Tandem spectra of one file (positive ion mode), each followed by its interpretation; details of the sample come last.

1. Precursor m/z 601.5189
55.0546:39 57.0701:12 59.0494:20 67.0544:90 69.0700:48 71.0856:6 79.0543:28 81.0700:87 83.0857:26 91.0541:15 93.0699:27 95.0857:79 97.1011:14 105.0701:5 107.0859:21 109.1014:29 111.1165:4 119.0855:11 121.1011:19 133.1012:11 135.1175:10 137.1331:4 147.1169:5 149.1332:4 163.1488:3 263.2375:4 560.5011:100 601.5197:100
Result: Ion formula C39H69O4+; adduct and structure open. Class: Glycerolipids. tR 232 s.
Assigned peaks: m/z 601.5197 C39H69O4+ precursor; m/z 149.1332 C11H17+; m/z 147.1169 C11H15+; m/z 135.1175 C10H15+; m/z 133.1012 C10H13+; m/z 121.1011 C9H13+; m/z 119.0855 C9H11+; m/z 111.1165 C8H15+; m/z 109.1014 C8H13+; m/z 107.0859 C8H11+; m/z 105.0701 C8H9+; m/z 97.1011 C7H13+; m/z 95.0857 C7H11+; m/z 93.0699 C7H9+; m/z 91.0541 C7H7+; m/z 83.0857 C6H11+; m/z 81.0700 C6H9+; m/z 79.0543 C6H7+; m/z 71.0856 C5H11+; m/z 69.0700 C5H9+; m/z 67.0544 C5H7+; m/z 59.0494 C3H7O+; m/z 57.0701 C4H9+; m/z 55.0546 C4H7+

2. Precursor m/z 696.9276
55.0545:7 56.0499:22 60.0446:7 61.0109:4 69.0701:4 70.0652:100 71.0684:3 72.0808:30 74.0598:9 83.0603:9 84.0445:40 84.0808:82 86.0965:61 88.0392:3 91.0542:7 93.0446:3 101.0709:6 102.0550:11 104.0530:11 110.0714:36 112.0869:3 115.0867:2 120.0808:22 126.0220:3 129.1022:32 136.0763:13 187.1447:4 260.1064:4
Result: Low-mass fragments fit 136.0763 C8H10NO+, 129.1022 C6H13N2O+, 120.0808 C8H10N+, 110.0714 C5H8N3+, 102.0550 C4H8NO2+, 101.0709 C4H9N2O+, 91.0542 C7H7+, 86.0965 C5H12N+, 84.0808 C5H10N+, 84.0445 C4H6NO+, 83.0603 C4H7N2+, 74.0598 C3H8NO+, 72.0808 C4H10N+, 70.0652 C4H8N+, 60.0446 C2H6NO+, 56.0499 C3H6N+, 55.0545 C4H7+. Formula: undetermined. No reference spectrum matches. tR 368 s.

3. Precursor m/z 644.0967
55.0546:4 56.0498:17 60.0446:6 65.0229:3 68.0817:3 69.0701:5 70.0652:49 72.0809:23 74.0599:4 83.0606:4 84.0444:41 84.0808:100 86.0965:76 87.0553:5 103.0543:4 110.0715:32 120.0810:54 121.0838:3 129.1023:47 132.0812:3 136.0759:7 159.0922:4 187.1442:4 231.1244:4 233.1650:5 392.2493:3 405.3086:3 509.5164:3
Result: Low-mass fragments fit 136.0759 C8H10NO+, 129.1023 C6H13N2O+, 120.0810 C8H10N+, 110.0715 C5H8N3+, 86.0965 C5H12N+, 84.0808 C5H10N+, 84.0444 C4H6NO+, 72.0809 C4H10N+, 70.0652 C4H8N+, 69.0701 C5H9+, 60.0446 C2H6NO+, 56.0498 C3H6N+. Ranked ion formulas (unconfirmed): C20H27N3O19P+ (score 0.09, explains 98%). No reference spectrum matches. tR 369 s.

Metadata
Mass spectrometer: Q Exactive
Sample: method: reverse phase C8, positive ESI, Q Exactive Plus, ddMS2; run type: pooled QC
Project: Mice GIMap Large-Intestine Positive
